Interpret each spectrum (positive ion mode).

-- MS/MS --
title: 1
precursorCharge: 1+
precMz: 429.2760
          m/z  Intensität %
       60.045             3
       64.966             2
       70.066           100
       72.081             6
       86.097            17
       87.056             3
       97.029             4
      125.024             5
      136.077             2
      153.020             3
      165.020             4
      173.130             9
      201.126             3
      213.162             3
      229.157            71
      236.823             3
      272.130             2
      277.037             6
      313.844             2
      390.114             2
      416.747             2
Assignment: Small ions: 72.081 C4H10N+, 70.066 C4H8N+. Often a marker: 70.066 (proline immonium); isomers are possible. RT 4.2 min.

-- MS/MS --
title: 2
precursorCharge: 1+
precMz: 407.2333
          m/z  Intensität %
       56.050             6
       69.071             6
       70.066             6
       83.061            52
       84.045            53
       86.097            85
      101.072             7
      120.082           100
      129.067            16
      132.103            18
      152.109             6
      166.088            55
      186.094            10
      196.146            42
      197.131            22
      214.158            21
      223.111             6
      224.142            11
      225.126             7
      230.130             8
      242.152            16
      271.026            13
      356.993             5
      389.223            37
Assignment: Precursor loses H2O to 389.223. Small ions: 83.061 C4H7N2+, 70.066 C4H8N+. RT 4.3 min.

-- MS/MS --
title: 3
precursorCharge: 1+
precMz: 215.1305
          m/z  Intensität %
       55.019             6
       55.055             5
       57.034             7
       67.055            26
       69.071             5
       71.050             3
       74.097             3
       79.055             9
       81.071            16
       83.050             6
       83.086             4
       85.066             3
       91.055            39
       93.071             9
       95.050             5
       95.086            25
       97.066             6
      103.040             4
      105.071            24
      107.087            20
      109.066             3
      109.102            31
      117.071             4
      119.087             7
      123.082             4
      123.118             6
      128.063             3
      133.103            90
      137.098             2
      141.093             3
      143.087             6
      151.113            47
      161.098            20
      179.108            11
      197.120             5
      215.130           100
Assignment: Precursor loses 2 H2O to 179.108, 3 H2O to 161.098, CH2O2 + H2O to 151.113. Small ions: 83.050 C5H7O+, 69.071 C5H9+, 55.055 C4H7+, 55.019 C3H3O+. RT 4.3 min.

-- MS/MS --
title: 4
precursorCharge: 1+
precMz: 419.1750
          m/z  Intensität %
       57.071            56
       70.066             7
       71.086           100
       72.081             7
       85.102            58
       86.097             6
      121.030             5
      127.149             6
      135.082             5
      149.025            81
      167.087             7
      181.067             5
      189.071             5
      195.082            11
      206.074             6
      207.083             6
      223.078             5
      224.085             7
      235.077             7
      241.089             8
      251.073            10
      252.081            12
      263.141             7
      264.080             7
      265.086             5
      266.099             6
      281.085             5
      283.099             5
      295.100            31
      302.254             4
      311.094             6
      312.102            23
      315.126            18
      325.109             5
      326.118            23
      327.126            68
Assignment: Small ions: 72.081 C4H10N+, 71.086 C5H11+, 70.066 C4H8N+. Tentative formulas, best first: C20H27N4O4S+ (81% of fragment height). RT 4.3 min.

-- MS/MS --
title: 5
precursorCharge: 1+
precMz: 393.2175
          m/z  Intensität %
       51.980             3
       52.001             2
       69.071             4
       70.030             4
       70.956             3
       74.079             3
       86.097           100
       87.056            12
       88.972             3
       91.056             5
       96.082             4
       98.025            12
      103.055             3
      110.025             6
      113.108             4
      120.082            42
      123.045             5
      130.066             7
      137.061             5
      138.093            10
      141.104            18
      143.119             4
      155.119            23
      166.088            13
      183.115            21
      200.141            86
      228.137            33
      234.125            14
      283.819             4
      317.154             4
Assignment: Ion formula probably C24H29N2O3+. This ion alone may not settle the call. RT 4.3 min.
Peak formulas, by exact mass: 69.071: C5H9+; 70.030: C3H4NO+; 86.097: C5H12N+; 87.056: C3H7N2O+; 234.125: C14H18O3+•; 317.154: C22H21O2+ loss of C2H8N2O

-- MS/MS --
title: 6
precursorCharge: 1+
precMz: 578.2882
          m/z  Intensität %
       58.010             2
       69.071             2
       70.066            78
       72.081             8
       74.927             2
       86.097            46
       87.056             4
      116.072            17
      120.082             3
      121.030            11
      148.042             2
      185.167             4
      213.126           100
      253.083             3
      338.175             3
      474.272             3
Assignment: Small ions: 72.081 C4H10N+, 70.066 C4H8N+. Often a marker: 70.066 (proline immonium); isomers are possible. RT 4.3 min.

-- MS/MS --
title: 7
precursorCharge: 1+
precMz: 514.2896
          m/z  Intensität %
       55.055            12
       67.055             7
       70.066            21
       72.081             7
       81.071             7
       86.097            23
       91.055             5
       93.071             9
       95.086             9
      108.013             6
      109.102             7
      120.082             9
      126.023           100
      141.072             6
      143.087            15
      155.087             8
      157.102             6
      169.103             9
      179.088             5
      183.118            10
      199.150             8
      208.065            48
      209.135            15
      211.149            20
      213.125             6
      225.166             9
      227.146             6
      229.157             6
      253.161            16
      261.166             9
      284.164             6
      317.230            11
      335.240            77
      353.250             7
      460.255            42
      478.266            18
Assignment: Precursor loses 2 H2O to 478.266. Small ions: 157.102 C12H13+, 72.081 C4H10N+, 70.066 C4H8N+, 67.055 C5H7+. Often a marker: 70.066 (proline immonium); isomers are possible. RT 4.3 min.

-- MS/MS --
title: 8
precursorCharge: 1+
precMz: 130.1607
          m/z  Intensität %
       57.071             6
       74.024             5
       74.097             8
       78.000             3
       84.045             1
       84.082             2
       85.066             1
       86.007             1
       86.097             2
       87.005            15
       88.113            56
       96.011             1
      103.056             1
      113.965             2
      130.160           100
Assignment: Precursor loses C3H6 to 88.113, C4H8 to 74.097. RT 4.3 min.

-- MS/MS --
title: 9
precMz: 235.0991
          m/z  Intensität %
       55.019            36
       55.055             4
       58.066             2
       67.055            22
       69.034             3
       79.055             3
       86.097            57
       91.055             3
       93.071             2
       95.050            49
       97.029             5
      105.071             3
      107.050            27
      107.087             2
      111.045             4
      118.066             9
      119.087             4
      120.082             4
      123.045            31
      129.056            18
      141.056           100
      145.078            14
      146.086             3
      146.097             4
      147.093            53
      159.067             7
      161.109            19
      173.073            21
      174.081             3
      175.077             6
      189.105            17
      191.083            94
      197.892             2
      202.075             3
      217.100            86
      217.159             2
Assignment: Small ions: 67.055 C5H7+, 55.019 C3H3O+. RT 4.4 min.

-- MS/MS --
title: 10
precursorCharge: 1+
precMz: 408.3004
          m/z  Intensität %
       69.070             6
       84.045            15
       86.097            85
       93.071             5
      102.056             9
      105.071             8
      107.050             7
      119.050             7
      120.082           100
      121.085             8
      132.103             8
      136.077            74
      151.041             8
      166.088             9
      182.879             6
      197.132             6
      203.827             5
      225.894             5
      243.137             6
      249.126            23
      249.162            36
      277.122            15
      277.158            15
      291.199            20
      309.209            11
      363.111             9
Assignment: Small ions: 84.045 C4H6NO+, 69.070 C5H9+. Often a marker: 84.045 (glutamate or glutamine fragment); isomers are possible. RT 4.4 min.

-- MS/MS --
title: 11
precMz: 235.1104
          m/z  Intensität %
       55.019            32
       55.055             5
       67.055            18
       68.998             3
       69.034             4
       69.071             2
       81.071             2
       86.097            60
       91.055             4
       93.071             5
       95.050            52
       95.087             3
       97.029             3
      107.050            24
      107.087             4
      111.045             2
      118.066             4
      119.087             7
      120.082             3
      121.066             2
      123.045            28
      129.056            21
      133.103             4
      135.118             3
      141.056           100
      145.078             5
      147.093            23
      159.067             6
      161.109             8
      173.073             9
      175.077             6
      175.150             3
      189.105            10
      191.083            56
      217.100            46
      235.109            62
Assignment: Precursor loses H2O to 217.100. Small ions: 67.055 C5H7+. RT 4.4 min.

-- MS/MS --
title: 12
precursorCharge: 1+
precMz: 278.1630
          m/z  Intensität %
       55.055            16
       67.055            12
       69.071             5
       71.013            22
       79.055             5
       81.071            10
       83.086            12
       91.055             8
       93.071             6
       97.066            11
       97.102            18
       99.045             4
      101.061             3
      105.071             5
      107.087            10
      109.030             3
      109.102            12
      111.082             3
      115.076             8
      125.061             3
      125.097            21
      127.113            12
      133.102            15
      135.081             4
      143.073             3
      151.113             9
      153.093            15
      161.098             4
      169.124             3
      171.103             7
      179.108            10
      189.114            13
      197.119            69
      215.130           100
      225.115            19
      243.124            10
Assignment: Small ions: 83.086 C6H11+, 71.013 C3H3O2+, 67.055 C5H7+, 55.055 C4H7+. RT 4.4 min.

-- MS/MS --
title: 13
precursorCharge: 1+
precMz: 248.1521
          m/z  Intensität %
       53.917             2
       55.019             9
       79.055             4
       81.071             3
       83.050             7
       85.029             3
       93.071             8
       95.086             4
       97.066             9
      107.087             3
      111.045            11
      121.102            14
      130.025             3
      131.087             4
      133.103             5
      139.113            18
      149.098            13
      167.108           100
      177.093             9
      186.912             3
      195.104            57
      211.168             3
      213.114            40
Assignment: Precursor loses H2O + NH3 to 213.114. Small ions: 83.050 C5H7O+. RT 4.4 min.

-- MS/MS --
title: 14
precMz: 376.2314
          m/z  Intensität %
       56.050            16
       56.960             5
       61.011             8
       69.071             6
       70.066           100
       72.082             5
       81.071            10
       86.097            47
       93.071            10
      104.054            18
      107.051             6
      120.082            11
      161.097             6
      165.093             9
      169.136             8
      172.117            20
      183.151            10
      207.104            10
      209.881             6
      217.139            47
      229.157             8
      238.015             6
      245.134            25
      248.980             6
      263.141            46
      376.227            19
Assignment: Small ions: 86.097 C5H12N+, 81.071 C6H9+, 70.066 C4H8N+, 69.071 C5H9+, 56.050 C3H6N+. Often a marker: 86.097 (leucine or isoleucine immonium), 70.066 (proline immonium); isomers are possible. RT 4.4 min.

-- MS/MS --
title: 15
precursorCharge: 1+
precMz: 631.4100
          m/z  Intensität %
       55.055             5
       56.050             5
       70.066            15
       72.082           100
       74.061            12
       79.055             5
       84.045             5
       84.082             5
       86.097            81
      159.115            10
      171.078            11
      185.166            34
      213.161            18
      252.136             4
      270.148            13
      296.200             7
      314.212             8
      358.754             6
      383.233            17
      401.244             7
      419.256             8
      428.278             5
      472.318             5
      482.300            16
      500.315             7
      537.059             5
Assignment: Small ions: 72.082 C4H10N+, 70.066 C4H8N+. RT 4.4 min.

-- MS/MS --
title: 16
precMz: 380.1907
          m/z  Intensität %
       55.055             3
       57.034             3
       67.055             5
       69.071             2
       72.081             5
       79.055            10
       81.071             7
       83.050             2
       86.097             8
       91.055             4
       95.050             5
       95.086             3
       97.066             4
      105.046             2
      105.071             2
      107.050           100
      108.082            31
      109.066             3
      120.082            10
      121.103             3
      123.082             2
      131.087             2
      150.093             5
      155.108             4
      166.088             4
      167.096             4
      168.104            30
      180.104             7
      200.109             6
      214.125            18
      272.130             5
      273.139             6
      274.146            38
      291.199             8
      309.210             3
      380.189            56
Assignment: Small ions: 81.071 C6H9+, 79.055 C6H7+, 67.055 C5H7+. RT 4.5 min.

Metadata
Sample origin: Mus musculus
Mass spectrometer: Q Exactive
Data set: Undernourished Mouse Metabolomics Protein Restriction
